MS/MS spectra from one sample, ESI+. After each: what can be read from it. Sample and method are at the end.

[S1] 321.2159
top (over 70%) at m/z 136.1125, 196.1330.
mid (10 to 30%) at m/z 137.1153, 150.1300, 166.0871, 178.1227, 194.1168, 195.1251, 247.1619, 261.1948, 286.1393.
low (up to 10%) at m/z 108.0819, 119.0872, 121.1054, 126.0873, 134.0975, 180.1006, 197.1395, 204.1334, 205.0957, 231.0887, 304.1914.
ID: Best ion formula, uncertain: C18H29N2O3+. (p = 0.61). Eluted at 354 s.
Assigned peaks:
- 134.0975 C9H12N+ (C9H17NO3 lost)
- 136.1125 C9H14N+ (C9H15NO3 lost)
- 166.0871 C9H12NO2+ (C9H17NO lost)
- 178.1227 C11H16NO+ (C7H13NO2 lost)
- 194.1168 C11H16NO2+ (C7H13NO lost)
- 195.1251 C11H17NO2+•
- 196.1330 C11H18NO2+ (C7H11NO lost)
- 261.1948 C16H25N2O+ (C2H4O2 lost)
- 304.1914 C18H26NO3+ (NH3 lost)

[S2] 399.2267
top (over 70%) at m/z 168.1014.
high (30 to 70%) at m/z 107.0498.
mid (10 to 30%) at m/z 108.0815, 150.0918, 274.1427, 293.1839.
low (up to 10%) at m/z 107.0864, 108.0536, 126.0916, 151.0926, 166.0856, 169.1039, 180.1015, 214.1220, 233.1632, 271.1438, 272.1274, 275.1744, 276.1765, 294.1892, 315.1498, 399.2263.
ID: Likely formula C23H30N2O4 ([M+H]+, ion C23H31N2O4+). (p = 0.83). Eluted at 356 s.
Assigned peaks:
- 107.0498 C7H7O+
- 108.0815 C7H10N+
- 150.0918 C9H12NO+
- 166.0856 C9H12NO2+
- 168.1014 C9H14NO2+
- 214.1220 C14H16NO+ (C9H15NO3 lost)
- 272.1274 C16H18NO3+ (C7H13NO lost)
- 274.1427 C16H20NO3+ (C7H11NO lost)
- 275.1744 C16H23N2O2+ (C7H8O2 lost)
- 399.2263 C23H31N2O4+ (precursor)

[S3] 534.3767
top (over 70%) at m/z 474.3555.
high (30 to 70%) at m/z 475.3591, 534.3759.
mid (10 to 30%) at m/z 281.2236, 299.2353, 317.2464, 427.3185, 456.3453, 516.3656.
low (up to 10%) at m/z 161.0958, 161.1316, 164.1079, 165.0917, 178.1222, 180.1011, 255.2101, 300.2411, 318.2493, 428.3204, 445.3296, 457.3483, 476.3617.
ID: Likely formula C31H51NO6 ([M+H]+, ion C31H52NO6+). (p = 0.73). Eluted at 356 s.
Assigned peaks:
- 161.0958 C11H13O+
- 161.1316 C12H17+
- 164.1079 C10H14NO+
- 165.0917 C10H13O2+
- 178.1222 C11H16NO+
- 180.1011 C10H14NO2+
- 255.2101 C19H27+
- 299.2353 C21H31O+
- 317.2464 C21H33O2+
- 427.3185 C28H43O3+ (C3H9NO3 lost)
- 445.3296 C28H45O4+ (C3H7NO2 lost)
- 456.3453 C29H46NO3+ (C2H6O3 lost)
- 474.3555 C29H48NO4+ (C2H4O2 lost)
- 516.3656 C31H50NO5+ (H2O lost)
- 534.3759 C31H52NO6+ (precursor)

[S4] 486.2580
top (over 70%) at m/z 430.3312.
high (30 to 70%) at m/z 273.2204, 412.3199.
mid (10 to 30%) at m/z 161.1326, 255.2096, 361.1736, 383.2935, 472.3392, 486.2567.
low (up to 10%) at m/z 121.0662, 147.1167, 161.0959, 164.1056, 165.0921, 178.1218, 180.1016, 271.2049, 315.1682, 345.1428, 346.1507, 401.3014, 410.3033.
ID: Best ion formula, uncertain: C26H36N3O6+. A better scan would help confirm this. Much of the strong signal is not assigned to this ion. Eluted at 359 s.

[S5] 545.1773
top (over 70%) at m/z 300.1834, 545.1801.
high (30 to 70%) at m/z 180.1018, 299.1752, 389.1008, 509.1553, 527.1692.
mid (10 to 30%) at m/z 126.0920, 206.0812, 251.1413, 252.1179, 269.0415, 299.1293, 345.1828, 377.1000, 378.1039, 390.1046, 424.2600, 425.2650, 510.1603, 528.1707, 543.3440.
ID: Mass differences fit H2O to 527.1692. By mass alone: 126.0920 C7H12NO+. No formula scored well. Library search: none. Eluted at 359 s.

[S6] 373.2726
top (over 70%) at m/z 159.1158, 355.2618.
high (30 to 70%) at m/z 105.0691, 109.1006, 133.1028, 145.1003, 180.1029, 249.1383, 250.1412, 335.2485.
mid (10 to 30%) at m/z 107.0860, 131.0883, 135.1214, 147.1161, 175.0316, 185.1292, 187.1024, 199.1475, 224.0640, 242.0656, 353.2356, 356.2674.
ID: The ion is C24H37O3+. Much of the strong signal is not assigned to this ion. Eluted at 360 s.

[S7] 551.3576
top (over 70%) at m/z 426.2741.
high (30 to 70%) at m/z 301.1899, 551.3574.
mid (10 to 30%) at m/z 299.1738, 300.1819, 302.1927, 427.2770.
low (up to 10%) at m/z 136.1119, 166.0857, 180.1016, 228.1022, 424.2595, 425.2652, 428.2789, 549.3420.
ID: Best ion formula, uncertain: C32H47N4O4+. (p = 0.50). Eluted at 362 s.
Assigned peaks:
- 299.1738 C18H23N2O2+
- 300.1819 C18H24N2O2+•
- 301.1899 C18H25N2O2+
- 424.2595 C25H34N3O3+ (C7H13NO lost)
- 426.2741 C25H36N3O3+ (C7H11NO lost)
- 551.3574 C32H47N4O4+ (precursor)

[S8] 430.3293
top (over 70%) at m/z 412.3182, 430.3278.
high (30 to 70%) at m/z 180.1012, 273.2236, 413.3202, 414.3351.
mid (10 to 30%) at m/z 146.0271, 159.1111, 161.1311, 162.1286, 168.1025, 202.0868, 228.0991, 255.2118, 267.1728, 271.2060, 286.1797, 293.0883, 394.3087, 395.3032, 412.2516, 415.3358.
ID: Mass differences fit 2 H2O to 394.3087. By mass alone: 162.1286 C11H16N+. No formula scored well. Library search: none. Eluted at 362 s.

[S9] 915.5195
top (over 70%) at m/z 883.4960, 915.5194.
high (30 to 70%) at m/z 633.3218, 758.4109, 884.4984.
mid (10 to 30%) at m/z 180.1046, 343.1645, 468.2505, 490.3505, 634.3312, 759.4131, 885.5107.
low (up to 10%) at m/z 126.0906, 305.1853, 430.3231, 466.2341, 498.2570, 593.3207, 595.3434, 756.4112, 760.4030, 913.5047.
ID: Mass differences fit CH2O to 885.5107, CH4O to 883.4960. No formula scored well. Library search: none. Eluted at 362 s.

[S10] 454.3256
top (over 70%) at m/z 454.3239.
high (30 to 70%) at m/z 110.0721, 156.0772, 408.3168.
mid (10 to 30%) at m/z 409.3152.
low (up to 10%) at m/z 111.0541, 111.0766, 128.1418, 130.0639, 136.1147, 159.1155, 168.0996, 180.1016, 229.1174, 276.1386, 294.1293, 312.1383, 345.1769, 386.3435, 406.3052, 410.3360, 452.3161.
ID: Mass differences fit CO2 to 410.3360. No formula scored well. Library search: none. Eluted at 363 s.

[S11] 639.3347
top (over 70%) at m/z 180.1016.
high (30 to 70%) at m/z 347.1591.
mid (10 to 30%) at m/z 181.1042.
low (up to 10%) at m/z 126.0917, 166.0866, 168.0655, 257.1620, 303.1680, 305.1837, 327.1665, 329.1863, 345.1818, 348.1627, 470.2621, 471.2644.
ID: Likely formula C34H46N4O8 ([M+H]+, ion C34H47N4O8+). (p = 0.76). Eluted at 366 s.
Assigned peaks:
- 168.0655 C8H10NO3+
- 180.1016 C10H14NO2+
- 327.1665 C14H23N4O5+
- 347.1591 C18H23N2O5+

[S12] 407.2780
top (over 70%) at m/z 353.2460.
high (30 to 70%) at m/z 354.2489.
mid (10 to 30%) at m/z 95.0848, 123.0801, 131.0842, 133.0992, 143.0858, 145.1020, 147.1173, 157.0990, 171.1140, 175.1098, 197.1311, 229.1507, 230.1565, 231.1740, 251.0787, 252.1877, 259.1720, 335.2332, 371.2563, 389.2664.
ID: The ion is C24H39O5+. Eluted at 367 s.

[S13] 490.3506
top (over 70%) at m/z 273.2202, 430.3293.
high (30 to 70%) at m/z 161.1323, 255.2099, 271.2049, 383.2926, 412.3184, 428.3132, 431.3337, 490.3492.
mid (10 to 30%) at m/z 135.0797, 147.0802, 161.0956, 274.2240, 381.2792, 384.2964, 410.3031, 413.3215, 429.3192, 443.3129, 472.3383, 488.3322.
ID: Likely formula C29H47NO5 ([M+H]+, ion C29H48NO5+). Class: Steroids and steroid derivatives. (p = 0.87). Eluted at 373 s.
Structure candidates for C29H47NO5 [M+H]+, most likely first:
- CC(=O)OC1CC(CO)CNC12OC1CC3C4CCC5CC(O)CCC5(C)C4CCC3(C)C1C2C (in silico) 0.10
- CC(=O)OC1CCC2(C)C(CCC3C2CCC2(C)C3CC3OC4(NCC(CO)CC4O)C(C)C32)C1 (in silico) 0.03
- other 0.87
Assigned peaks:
- 135.0797 C9H11O+
- 147.0802 C10H11O+
- 161.0956 C11H13O+
- 161.1323 C12H17+
- 255.2099 C19H27+
- 271.2049 C19H27O+
- 273.2202 C19H29O+
- 381.2792 C26H37O2+ (C3H11NO3 lost)
- 383.2926 C26H39O2+ (C3H9NO3 lost)
- 428.3132 C27H42NO3+ (C2H6O2 lost)
- 430.3293 C27H44NO3+ (C2H4O2 lost)
- 443.3129 C28H43O4+ (CH5NO lost)
- 490.3492 C29H48NO5+ (precursor)

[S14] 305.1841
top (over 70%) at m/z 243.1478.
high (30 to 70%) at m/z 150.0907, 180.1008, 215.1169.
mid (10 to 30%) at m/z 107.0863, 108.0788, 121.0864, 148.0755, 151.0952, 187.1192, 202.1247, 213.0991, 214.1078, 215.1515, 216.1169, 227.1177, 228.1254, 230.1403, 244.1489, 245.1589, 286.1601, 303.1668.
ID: Likely formula C17H24N2O3 ([M+H]+, ion C17H25N2O3+). A better scan would help confirm this. (p = 0.89). Eluted at 374 s.
Assigned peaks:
- 107.0863 C8H11+ (C9H14N2O3 lost)
- 121.0864 C5H13O3+ (C12H12N2 lost)
- 148.0755 C9H10NO+ (C8H15NO2 lost)
- 150.0907 C9H12NO+ (C8H13NO2 lost)
- 180.1008 C10H14NO2+ (C7H11NO lost)
- 215.1169 C13H15N2O+ (C4H10O2 lost)
- 227.1177 C14H15N2O+ (C3H10O2 lost)
- 228.1254 C14H16N2O+•
- 230.1403 C14H18N2O+•
- 243.1478 C15H19N2O+ (C2H6O2 lost)

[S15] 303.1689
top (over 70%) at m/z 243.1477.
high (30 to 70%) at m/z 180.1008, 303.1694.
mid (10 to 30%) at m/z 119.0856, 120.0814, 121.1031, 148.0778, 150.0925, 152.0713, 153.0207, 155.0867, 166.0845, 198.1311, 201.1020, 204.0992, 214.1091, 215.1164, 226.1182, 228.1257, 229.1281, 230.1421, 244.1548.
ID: Mass differences fit C2H4O2 to 243.1477. By mass alone: 152.0713 C8H10NO2+, 120.0814 C8H10N+, 119.0856 C9H11+. Candidate ion formulas, none certain: C17H23N2O3+ (score 0.33, explains 49%). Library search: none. Eluted at 375 s.

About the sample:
Sample origin: Homo sapiens
Acquired on: maXis
Study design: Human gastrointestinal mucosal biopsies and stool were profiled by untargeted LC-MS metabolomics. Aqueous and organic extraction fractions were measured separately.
Method: aqueous extract, maXis
Material: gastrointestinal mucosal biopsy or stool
Title: Human dataset
Keywords: Human, Gastrointestinal tract
Accession: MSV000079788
